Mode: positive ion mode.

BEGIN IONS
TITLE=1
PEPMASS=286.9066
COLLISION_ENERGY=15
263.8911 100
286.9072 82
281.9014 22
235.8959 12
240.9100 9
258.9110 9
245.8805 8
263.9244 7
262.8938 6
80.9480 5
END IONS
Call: Likely inorganic or metal-containing ion.

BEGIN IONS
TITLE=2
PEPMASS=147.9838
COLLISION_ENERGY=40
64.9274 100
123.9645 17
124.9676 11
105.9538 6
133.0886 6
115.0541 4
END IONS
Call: Likely inorganic or metal-containing ion. A better scan would help confirm this.

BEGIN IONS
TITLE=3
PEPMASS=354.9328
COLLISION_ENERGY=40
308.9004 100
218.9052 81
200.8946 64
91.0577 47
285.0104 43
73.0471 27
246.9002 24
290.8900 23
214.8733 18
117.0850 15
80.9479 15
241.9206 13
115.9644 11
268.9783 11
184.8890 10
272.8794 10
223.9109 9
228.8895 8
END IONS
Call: Likely inorganic or metal-containing ion.

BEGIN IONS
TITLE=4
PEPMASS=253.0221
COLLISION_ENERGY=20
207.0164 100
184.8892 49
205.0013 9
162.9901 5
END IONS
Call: Likely inorganic or metal-containing ion. A better scan would help confirm this.

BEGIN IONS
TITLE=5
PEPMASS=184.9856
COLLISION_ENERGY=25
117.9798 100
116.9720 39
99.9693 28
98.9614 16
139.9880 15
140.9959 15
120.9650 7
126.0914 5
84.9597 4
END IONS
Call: Likely inorganic or metal-containing ion.

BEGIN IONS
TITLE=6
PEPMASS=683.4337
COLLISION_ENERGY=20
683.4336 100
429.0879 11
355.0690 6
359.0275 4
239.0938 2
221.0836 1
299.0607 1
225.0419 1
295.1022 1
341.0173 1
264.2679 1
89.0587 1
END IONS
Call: Likely siloxane background ion.

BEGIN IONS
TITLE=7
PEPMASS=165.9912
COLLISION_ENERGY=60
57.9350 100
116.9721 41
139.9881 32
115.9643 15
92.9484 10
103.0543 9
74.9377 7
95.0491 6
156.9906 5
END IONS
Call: Likely inorganic or metal-containing ion.

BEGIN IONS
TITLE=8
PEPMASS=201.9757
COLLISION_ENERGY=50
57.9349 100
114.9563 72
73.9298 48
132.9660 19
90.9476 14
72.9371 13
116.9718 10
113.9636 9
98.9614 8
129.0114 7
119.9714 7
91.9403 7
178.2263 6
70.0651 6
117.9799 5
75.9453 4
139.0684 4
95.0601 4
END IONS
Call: Likely inorganic or metal-containing ion.

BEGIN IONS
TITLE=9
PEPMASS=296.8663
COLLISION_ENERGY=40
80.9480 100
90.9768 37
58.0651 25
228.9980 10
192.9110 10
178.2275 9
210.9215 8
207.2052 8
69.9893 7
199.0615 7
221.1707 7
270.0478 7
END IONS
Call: Likely inorganic or metal-containing ion.

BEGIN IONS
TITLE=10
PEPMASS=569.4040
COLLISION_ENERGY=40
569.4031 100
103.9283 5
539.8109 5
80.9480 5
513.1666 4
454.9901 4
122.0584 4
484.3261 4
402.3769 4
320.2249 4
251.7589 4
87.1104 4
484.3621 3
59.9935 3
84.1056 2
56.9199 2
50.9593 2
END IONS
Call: The ion is C30H58NaO8+. This ion alone may not settle the call.

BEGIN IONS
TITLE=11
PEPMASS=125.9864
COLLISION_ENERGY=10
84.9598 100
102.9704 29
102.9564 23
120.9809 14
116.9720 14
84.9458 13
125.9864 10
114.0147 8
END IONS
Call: Probably not a sample metabolite as such: calcium adduct ion, CaC3H4NO2+.

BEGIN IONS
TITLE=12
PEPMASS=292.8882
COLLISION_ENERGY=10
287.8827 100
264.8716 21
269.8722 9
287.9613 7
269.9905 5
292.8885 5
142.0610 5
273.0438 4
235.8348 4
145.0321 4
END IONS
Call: Likely inorganic or metal-containing ion.

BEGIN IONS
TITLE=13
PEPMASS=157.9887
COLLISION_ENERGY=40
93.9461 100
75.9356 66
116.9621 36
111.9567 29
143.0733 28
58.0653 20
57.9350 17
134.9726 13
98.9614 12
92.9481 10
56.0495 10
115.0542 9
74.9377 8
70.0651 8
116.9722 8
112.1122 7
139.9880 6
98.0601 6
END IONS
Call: Likely inorganic or metal-containing ion.

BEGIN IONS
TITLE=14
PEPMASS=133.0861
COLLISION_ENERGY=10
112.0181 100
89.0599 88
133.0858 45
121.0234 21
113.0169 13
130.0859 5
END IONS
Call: The ion is C6H13O3+. Possibly formed in the source.

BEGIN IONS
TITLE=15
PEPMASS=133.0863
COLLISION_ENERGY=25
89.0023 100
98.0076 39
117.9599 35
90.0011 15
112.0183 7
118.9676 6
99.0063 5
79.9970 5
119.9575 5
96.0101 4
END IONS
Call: The ion is C6H13O3+. Possibly formed in the source. Some main peaks are unassigned, so the spectrum may be mixed.

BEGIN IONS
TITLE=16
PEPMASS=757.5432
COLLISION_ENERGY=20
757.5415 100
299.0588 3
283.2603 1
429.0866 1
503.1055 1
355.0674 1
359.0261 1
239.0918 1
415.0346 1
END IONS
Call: Likely siloxane background ion. A better scan would help confirm this.

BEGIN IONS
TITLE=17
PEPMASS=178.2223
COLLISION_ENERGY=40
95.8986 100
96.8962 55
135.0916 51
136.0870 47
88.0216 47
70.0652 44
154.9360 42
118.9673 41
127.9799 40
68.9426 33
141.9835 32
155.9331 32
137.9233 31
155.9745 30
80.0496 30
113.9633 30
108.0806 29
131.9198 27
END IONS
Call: Unknown.

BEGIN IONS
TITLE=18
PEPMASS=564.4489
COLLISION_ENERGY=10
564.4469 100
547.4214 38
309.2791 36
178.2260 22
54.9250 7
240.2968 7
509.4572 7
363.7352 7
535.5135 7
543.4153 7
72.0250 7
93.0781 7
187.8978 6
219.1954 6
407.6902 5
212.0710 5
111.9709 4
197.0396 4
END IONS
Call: The ion is C30H62NO8+. A better scan would help confirm this.

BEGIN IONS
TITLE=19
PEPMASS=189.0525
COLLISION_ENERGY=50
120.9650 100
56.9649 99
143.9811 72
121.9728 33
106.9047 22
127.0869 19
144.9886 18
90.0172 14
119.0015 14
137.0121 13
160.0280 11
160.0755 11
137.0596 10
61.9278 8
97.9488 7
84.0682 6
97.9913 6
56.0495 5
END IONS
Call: Likely inorganic or metal-containing ion. A better scan would help confirm this.

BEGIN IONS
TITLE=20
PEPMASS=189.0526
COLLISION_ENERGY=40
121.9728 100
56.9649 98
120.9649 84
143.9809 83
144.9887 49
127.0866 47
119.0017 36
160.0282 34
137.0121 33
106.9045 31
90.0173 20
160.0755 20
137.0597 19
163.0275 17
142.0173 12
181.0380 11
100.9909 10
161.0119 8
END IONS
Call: Likely inorganic or metal-containing ion. A better scan would help confirm this.

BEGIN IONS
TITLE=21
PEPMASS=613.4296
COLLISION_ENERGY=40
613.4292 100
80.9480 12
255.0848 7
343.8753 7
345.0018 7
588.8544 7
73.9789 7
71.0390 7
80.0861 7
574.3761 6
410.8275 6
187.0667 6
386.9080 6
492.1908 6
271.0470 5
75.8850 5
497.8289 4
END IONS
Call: The ion is C32H62NaO9+. This ion alone may not settle the call.

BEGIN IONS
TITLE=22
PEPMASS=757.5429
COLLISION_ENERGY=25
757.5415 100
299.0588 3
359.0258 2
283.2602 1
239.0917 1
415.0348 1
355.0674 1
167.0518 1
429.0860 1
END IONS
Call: Likely siloxane background ion. A better scan would help confirm this.

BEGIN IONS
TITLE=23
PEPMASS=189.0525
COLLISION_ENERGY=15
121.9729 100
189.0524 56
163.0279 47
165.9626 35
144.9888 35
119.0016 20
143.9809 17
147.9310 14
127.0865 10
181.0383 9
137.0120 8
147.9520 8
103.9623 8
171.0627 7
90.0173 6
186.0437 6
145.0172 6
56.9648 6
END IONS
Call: Likely inorganic or metal-containing ion. A better scan would help confirm this.

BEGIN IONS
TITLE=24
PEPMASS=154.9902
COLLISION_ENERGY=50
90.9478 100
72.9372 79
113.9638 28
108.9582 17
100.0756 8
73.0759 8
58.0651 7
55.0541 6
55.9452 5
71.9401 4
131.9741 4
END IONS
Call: Likely inorganic or metal-containing ion.

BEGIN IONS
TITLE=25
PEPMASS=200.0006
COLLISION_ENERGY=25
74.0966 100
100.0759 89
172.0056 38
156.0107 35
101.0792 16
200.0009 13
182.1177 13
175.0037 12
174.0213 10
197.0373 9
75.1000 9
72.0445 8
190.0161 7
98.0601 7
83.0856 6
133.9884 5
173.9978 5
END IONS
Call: Probably not a sample metabolite as such: iron adduct ion, FeC6H10NO3+. A better scan would help confirm this.

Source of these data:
Study organism: Homo sapiens
Study: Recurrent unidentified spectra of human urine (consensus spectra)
